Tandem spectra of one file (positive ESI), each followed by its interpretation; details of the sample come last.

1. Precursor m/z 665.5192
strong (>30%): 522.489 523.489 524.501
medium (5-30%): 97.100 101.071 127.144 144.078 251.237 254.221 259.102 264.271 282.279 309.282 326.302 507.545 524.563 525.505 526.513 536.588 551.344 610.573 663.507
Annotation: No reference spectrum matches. Formula: undetermined. Mass differences fit C2H8NO4P to 524.501. Fragments with one fitting formula: 101.071 C4H9N2O+. Retention 578 s.

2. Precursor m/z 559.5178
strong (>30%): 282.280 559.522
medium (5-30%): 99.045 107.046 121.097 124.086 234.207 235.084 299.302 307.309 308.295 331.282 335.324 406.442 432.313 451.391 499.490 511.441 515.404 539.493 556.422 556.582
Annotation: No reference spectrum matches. Formula: undetermined. Fragments with one fitting formula: 121.097 C4H13N2O2+, 99.045 C5H7O2+. Retention 661 s.

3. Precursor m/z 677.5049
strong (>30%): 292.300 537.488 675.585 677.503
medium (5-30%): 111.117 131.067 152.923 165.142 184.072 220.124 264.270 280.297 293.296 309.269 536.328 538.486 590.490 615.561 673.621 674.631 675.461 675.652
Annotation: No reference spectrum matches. Formula: undetermined. Fragments with one fitting formula: 111.117 C8H15+. Retention 710 s.

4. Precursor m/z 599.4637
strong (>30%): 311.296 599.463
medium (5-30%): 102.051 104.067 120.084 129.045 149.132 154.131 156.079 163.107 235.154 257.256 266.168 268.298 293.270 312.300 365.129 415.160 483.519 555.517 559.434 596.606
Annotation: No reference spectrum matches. Formula: undetermined. Fragments with one fitting formula: 163.107 C6H15N2O3+, 149.132 C11H17+. Retention 724 s.

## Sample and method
Study organism: Pseudomonas aeruginosa group
Mass spectrometer: maXis
Study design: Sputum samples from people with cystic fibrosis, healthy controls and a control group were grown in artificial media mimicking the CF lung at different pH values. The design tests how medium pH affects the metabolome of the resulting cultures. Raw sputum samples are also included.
This injection: health: cystic fibrosis; material: sputum culture in artificial CF medium; setting: pH 7
Project: WinCF pH Experiments
Repository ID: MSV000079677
